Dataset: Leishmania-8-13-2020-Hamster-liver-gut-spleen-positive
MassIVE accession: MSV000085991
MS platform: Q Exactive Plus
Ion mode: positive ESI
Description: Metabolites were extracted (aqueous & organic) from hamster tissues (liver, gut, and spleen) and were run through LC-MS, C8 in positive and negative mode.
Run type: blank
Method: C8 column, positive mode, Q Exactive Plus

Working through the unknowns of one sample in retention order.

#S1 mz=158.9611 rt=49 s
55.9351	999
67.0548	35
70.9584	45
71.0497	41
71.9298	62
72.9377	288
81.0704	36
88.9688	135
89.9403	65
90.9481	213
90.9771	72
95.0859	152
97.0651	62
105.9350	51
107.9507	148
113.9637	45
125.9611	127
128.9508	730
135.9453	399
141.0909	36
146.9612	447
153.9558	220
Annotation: Reads as inorganic or metal-containing ion. Estimated probability 0.80.

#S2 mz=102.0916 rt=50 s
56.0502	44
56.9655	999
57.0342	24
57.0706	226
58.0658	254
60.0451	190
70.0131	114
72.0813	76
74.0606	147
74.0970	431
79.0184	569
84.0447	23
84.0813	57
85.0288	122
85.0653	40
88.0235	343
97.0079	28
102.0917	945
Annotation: Ion formula probably C5H12NO+. May be an in-source fragment.

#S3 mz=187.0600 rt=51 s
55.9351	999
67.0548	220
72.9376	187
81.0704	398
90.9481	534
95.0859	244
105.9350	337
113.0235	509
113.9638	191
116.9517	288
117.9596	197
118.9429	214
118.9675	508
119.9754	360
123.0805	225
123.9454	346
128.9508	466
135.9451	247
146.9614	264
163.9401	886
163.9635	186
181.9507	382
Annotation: Ion formula probably C8H11O5+. Another ion of the same compound would help confirm this. Some main peaks are unassigned, so the spectrum may be mixed.

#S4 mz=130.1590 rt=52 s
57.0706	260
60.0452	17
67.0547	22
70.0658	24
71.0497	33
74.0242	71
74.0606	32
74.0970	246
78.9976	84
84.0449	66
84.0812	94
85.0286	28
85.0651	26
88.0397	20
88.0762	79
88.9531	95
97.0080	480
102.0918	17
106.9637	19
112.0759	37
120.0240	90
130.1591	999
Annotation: Ion formula probably C8H20N+.

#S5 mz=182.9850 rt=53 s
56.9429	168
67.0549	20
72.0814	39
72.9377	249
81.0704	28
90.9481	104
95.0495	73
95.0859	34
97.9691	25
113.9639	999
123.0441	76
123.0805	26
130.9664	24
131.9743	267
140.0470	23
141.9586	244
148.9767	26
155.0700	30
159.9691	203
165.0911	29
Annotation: Reads as inorganic or metal-containing ion. Estimated probability 0.80.

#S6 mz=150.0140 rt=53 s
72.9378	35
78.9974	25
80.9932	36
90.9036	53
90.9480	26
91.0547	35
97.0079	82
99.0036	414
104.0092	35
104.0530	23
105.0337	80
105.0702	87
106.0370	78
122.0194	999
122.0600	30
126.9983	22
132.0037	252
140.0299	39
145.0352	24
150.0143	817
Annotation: Precursor loses H2O to 132.0037, CO to 122.0194.

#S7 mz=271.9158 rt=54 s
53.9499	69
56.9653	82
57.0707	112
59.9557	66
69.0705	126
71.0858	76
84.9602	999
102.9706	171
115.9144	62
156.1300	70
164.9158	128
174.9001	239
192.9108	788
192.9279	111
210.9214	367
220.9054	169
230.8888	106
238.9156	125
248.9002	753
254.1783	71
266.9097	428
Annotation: Reads as inorganic or metal-containing ion. Estimated probability 0.80.

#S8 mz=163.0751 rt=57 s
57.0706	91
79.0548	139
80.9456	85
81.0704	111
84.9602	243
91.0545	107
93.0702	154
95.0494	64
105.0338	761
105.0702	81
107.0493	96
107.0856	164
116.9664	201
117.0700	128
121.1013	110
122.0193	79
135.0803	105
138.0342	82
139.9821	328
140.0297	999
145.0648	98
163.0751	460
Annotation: C10H11O2+; most likely C10H10O2 as [M+H]+. No structure assigned.

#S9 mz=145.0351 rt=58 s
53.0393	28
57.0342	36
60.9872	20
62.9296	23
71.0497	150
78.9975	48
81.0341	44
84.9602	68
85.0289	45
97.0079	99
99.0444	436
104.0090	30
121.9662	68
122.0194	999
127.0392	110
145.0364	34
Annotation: No confident match or formula.

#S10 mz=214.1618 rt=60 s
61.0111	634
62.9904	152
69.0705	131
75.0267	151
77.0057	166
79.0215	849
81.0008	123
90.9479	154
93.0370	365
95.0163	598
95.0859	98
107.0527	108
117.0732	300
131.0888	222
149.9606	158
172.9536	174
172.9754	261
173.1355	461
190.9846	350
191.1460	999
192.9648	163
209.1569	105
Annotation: By mass alone: 95.0859 C7H11+, 69.0705 C5H9+.

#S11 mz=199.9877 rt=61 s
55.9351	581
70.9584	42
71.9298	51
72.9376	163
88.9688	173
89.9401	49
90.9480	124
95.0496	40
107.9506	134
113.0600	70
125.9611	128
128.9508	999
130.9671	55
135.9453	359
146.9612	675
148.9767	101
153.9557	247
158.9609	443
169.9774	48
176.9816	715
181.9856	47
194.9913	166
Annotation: Reads as inorganic or metal-containing ion. Estimated probability 0.80.

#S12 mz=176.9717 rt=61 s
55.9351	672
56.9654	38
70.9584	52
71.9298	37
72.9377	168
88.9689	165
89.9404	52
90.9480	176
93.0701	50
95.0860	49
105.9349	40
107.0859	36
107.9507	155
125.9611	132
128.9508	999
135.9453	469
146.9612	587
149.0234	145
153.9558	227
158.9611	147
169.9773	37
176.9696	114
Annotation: Reads as inorganic or metal-containing ion. Estimated probability 0.80.

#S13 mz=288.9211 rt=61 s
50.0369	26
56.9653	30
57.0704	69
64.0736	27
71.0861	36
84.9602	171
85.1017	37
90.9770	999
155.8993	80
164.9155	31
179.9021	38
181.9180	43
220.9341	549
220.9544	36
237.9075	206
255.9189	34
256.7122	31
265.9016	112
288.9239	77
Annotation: Reads as inorganic or metal-containing ion. Estimated probability 0.80.

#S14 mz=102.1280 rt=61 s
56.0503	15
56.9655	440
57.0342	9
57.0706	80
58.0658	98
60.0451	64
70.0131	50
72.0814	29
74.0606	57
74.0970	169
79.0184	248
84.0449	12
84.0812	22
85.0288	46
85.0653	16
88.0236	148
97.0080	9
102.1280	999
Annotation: C6H16N+; most likely C6H15N as [M+H]+. No structure assigned.

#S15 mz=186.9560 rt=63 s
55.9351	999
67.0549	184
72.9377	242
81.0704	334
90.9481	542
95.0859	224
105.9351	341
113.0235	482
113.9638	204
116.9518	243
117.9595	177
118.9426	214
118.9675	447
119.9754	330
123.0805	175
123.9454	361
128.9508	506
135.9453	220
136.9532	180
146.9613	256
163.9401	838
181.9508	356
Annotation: Reads as inorganic or metal-containing ion. Estimated probability 0.80.

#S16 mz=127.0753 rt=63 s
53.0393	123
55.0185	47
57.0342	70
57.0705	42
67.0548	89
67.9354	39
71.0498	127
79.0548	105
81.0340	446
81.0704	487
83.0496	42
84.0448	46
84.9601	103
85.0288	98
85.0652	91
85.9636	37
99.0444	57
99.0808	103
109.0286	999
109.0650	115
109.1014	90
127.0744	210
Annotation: Composition C7H11O2+; not identified further. Estimated probability 0.99.
Annotated peaks: 127.0744 = precursor | 109.0650 = C7H9O+ (H2O lost) | 99.0808 = C6H11O+ (CO lost) | 99.0444 = C5H7O2+ (C2H4 lost) | 85.0652 = C5H9O+ (C2H2O lost) | 85.0288 = C4H5O2+ (C3H6 lost) | 83.0496 = C5H7O+ (C2H4O lost) | 81.0704 = C6H9+ (CH2O2 lost) | 81.0340 = C5H5O+ (C2H6O lost) | 79.0548 = C6H7+ (CH4O2 lost) | 71.0498 = C4H7O+ (C3H4O lost) | 67.0548 = C5H7+ (C2H4O2 lost) | 57.0705 = C4H9+ (C3H2O2 lost) | 57.0342 = C3H5O+ (C4H6O lost) | 55.0185 = C3H3O+ (C4H8O lost) | 53.0393 = C4H5+ (C3H6O2 lost)

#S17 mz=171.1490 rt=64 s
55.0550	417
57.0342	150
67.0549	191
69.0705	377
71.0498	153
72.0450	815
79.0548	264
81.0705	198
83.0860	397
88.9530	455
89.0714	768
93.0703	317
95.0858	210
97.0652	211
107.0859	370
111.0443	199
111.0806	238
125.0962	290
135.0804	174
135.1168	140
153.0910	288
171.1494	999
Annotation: C9H19N2O+; most likely C9H18N2O as [M+H]+. No structure assigned. Estimated probability 0.83.
Candidates for C9H18N2O [M+H]+, with the chance of each: 3-Cyclohexyl-1,1-dimethylurea, CN(C)C(=O)NC1CCCCC1 26% | other 74%
Annotated peaks: 171.1494 = precursor | 125.0962 = C8H13O+ (CH6N2 lost) | 111.0806 = C7H11O+ (C2H8N2 lost) | 107.0859 = C8H11+ (CH8N2O lost) | 97.0652 = C6H9O+ (C3H10N2 lost) | 95.0858 = C7H11+ (C2H8N2O lost) | 93.0703 = C7H9+ (C2H10N2O lost) | 89.0714 = C3H9N2O+ (C6H10 lost) | 83.0860 = C6H11+ (C3H8N2O lost) | 81.0705 = C6H9+ (C3H10N2O lost) | 79.0548 = C6H7+ (C3H12N2O lost) | 72.0450 = C3H6NO+ (C6H13N lost) | 71.0498 = C4H7O+ (C5H12N2 lost) | 69.0705 = C5H9+ (C4H10N2O lost) | 67.0549 = C5H7+ (C4H12N2O lost) | 57.0342 = C3H5O+ (C6H14N2 lost) | 55.0550 = C4H7+ (C5H12N2O lost)

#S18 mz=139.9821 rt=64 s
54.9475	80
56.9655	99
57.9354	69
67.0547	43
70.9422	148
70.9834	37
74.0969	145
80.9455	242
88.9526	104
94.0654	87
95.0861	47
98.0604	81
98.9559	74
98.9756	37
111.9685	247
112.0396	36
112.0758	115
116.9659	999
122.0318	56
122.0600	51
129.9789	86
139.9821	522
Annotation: Reads as inorganic or metal-containing ion. Estimated probability 0.80.

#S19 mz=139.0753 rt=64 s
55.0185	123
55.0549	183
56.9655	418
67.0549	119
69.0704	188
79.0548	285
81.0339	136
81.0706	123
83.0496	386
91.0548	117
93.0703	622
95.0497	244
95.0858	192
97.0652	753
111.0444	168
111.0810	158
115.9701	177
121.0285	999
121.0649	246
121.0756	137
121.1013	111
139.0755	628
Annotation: Composition C8H11O2+; not identified further. Estimated probability 1.00.
Annotated peaks: 139.0755 = precursor | 121.0649 = C8H9O+ (H2O lost) | 111.0810 = C7H11O+ (CO lost) | 111.0444 = C6H7O2+ (C2H4 lost) | 97.0652 = C6H9O+ (C2H2O lost) | 95.0858 = C7H11+ (CO2 lost) | 95.0497 = C6H7O+ (C2H4O lost) | 93.0703 = C7H9+ (CH2O2 lost) | 91.0548 = C7H7+ (CH4O2 lost) | 83.0496 = C5H7O+ (C3H4O lost) | 81.0706 = C6H9+ (C2H2O2 lost) | 81.0339 = C5H5O+ (C3H6O lost) | 79.0548 = C6H7+ (C2H4O2 lost) | 69.0704 = C5H9+ (C3H2O2 lost) | 67.0549 = C5H7+ (C3H4O2 lost) | 55.0549 = C4H7+ (C4H4O2 lost) | 55.0185 = C3H3O+ (C5H8O lost)

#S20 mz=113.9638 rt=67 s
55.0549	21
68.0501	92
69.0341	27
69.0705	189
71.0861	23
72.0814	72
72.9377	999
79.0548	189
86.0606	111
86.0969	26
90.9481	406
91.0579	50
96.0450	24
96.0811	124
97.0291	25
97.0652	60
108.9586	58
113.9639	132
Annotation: Likely iron adduct ion: FeC2H4NO+. Estimated probability 0.97.

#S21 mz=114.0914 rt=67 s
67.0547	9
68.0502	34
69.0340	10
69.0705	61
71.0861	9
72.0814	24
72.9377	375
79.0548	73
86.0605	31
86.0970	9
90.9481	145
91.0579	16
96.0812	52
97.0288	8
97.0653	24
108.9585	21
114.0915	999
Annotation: C6H12NO+; most likely C6H11NO as [M+H]+. No structure assigned.

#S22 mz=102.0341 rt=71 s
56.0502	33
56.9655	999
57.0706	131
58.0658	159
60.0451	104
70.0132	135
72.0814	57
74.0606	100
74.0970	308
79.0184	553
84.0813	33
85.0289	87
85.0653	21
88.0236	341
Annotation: No confident match or formula.
